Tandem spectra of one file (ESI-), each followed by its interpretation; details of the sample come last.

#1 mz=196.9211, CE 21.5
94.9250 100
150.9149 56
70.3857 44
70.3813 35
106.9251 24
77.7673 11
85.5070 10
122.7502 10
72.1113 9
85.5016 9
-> Likely inorganic or metal-containing ion. This scan alone may not settle the call. Confidence 0.78. Retention 189 s.

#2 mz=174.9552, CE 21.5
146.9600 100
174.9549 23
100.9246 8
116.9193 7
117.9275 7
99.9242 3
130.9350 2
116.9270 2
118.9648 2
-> Likely inorganic or metal-containing ion. Confidence 0.80. Retention 189 s.

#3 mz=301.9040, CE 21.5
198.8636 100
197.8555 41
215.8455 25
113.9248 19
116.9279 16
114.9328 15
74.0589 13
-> Likely inorganic or metal-containing ion. Confidence 0.80. Retention 189 s.

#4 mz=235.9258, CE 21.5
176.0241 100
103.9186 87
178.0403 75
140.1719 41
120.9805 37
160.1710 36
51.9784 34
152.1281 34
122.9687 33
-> Likely inorganic or metal-containing ion. This scan alone may not settle the call. Confidence 0.78. Retention 190 s.

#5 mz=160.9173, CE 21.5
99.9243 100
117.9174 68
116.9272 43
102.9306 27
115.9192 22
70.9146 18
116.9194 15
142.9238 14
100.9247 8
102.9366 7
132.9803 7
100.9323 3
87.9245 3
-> Likely inorganic or metal-containing ion. Confidence 0.80. The spectrum may be mixed. Retention 191 s.

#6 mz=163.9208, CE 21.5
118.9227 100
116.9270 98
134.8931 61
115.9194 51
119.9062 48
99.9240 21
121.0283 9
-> Likely inorganic or metal-containing ion. Confidence 0.80. The spectrum may be mixed. Retention 191 s.

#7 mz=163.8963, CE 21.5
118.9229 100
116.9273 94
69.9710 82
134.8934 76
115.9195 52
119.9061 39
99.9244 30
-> Likely inorganic or metal-containing ion. Confidence 0.80. Retention 192 s.

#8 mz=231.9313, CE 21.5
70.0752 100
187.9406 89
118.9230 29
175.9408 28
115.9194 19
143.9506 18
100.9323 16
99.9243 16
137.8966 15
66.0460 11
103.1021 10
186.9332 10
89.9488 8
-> Likely inorganic or metal-containing ion. This scan alone may not settle the call. Confidence 0.78. Retention 192 s.

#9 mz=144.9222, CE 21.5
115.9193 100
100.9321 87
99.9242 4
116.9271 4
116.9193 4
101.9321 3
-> Likely inorganic or metal-containing ion. Confidence 0.80. Retention 193 s.

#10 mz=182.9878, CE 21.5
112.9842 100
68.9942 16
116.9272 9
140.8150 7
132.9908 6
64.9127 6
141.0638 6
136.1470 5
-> Likely inorganic or metal-containing ion. Confidence 0.80. Retention 193 s.

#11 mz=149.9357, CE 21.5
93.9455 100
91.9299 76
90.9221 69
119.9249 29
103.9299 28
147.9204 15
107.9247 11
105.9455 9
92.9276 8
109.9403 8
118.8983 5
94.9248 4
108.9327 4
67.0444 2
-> Likely inorganic or metal-containing ion. Confidence 0.80. Retention 194 s.

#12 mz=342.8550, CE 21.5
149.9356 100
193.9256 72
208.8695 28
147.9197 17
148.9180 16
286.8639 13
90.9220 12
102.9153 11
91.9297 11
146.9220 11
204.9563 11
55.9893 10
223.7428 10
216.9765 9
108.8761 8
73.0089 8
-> Likely inorganic or metal-containing ion. Confidence 0.80. Retention 194 s.

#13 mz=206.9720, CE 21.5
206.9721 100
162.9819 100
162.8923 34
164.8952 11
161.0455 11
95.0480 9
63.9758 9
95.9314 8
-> Likely inorganic or metal-containing ion. Confidence 0.80. Retention 194 s.

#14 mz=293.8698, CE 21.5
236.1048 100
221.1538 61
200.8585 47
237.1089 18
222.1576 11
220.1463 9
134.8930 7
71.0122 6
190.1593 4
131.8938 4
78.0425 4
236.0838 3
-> Likely inorganic or metal-containing ion. This scan alone may not settle the call. Confidence 0.78. The spectrum may be mixed. Retention 195 s.

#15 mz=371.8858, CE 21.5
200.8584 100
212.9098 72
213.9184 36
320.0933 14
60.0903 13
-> Likely inorganic or metal-containing ion. This scan alone may not settle the call. Confidence 0.78. Retention 195 s.

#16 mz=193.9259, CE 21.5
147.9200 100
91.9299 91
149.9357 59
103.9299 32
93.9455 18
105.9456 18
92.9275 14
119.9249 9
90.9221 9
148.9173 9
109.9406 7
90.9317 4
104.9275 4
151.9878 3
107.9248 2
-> Likely inorganic or metal-containing ion. Confidence 0.80. Retention 196 s.

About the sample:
Species: Solanum lycopersicum
Instrument: Thermo Q Exactive Plus Orbitrap
This injection: material: roots; method: C30 reversed phase, negative mode; treatment: control (no waterlogging); extract: isopropanol/chloroform/methanol lipid extraction; strain: Moneymaker; chromatography: Reversed phase; Thermo Accucore C30 (150 x 2.1mm,2.6um)
Dataset: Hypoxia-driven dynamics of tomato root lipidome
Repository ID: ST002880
